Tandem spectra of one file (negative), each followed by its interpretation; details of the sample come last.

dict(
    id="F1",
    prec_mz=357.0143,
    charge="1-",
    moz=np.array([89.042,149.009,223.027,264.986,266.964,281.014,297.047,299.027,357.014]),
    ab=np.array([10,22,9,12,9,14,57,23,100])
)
Ranked ion formulas (unconfirmed): C10H13O12S-, score 0.15. Retention time: 2.7 min.

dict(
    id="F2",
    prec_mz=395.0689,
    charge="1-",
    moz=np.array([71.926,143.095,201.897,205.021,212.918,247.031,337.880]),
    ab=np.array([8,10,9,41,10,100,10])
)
No annotation. Retention time: 2.8 min.

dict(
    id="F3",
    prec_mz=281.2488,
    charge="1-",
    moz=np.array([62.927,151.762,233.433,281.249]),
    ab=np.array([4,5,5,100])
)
Best ion formula, uncertain: C18H33O2-. This scan alone may not settle the call. Retention time: 2.4 min.

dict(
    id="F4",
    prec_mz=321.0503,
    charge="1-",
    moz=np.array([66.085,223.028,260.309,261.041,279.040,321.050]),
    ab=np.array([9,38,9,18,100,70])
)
Mass differences fit C2H2O to 279.040. Ranked ion formulas (unconfirmed): C10H14N2O8P-, score 0.09. Retention time: 2.5 min.

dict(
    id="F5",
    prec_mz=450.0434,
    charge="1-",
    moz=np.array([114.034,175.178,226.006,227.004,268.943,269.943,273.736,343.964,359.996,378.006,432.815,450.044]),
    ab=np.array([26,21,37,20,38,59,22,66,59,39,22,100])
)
Reads as inorganic or metal-containing ion. Estimated probability 0.80. Retention time: 2.5 min.

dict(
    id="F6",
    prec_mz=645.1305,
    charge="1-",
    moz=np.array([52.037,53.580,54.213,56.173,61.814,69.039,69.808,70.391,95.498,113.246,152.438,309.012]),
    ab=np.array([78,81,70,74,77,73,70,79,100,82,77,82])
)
Best ion formula, uncertain: C26H29O19-. This scan alone may not settle the call. Much of the strong signal is not assigned to this ion. Retention time: 2.6 min.

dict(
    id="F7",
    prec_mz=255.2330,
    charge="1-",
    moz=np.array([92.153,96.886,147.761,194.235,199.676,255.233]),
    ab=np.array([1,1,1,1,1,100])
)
Best ion formula, uncertain: C16H31O2-. This scan alone may not settle the call. Retention time: 2.9 min.

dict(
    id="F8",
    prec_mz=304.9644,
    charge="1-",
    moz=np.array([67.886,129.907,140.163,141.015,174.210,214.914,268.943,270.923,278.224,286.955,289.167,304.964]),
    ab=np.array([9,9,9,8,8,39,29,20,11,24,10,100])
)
Reads as inorganic or metal-containing ion. Estimated probability 0.80. Retention time: 2.7 min.

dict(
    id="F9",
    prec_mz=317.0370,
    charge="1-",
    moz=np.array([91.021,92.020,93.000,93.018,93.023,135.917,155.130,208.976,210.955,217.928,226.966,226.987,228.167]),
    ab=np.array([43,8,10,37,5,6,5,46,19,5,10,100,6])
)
Reads as inorganic or metal-containing ion. Estimated probability 0.80. Retention time: 2.8 min.

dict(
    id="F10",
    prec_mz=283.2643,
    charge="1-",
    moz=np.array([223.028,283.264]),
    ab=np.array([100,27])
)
Best ion formula, uncertain: C18H35O2-. Much of the strong signal is not assigned to this ion. Retention time: 2.6 min.

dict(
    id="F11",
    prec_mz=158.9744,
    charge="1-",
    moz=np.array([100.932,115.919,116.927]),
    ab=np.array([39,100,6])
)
Reads as inorganic or metal-containing ion. Estimated probability 0.80. Retention time: 2.5 min.

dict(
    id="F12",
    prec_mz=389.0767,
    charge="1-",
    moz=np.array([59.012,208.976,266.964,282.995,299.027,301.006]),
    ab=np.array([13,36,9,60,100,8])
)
Ranked ion formulas (unconfirmed): C13H17N4O8S-, score 0.24. Retention time: 2.8 min.

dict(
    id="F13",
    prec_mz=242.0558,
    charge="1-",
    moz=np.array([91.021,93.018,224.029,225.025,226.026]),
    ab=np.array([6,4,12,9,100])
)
Ranked ion formulas (unconfirmed): C12H8N3O3-, score 0.11. Retention time: 2.7 min.

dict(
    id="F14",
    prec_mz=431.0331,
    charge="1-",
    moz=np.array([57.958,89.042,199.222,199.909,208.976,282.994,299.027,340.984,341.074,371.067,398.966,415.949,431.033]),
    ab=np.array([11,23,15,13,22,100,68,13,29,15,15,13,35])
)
Ranked ion formulas (unconfirmed): C13H19O12S2-, score 0.15; C14H15N4O8S2-, score 0.09. Retention time: 2.6 min.

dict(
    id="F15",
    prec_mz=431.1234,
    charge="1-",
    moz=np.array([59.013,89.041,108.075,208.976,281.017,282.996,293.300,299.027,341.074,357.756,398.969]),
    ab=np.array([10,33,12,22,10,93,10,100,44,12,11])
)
Reads as metal adduct ion. Estimated probability 0.53. The spectrum may be mixed. Retention time: 2.9 min.

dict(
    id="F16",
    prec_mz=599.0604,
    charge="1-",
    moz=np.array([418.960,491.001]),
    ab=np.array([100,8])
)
Ranked ion formulas (unconfirmed): C27H20O14P-, score 0.13. Retention time: 2.4 min.

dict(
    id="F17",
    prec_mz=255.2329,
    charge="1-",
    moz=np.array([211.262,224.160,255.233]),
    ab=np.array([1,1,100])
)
Ion formula C16H31O2-; adduct and structure open. This scan alone may not settle the call. Retention time: 2.5 min.

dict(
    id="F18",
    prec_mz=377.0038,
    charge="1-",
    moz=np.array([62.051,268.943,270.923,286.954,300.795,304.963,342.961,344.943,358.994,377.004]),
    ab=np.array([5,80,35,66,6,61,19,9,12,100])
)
Reads as inorganic or metal-containing ion. Estimated probability 0.80. Retention time: 2.7 min.

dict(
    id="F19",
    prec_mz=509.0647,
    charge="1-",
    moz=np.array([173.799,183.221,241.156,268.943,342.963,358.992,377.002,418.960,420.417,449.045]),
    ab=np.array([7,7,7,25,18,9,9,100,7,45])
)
Reads as inorganic or metal-containing ion. Estimated probability 0.80. Retention time: 2.4 min.

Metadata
Sample origin: Homo sapiens
Acquired on: Thermo Scientific Q Exactive Orbitrap
Study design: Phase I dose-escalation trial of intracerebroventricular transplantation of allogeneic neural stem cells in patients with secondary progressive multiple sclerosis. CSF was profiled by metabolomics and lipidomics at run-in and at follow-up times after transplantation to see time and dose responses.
Preparation in this study: 40 µL CSF extracted with cold MeOH:MeCN:H2O (5:3:2), shaken, centrifuged; supernatant analysed by UHPLC-MS on Q Exactive or Exploris 120, positive and negative modes, metabolomics, lipidomics and oxylipin panels.
Sample: material: cerebrospinal fluid; clinical group: secondary progressive multiple sclerosis; treatment: intracerebroventricular transplantation of allogeneic neural stem cells; method: lipidomics negative mode; time: run-in end (before transplantation)
Title: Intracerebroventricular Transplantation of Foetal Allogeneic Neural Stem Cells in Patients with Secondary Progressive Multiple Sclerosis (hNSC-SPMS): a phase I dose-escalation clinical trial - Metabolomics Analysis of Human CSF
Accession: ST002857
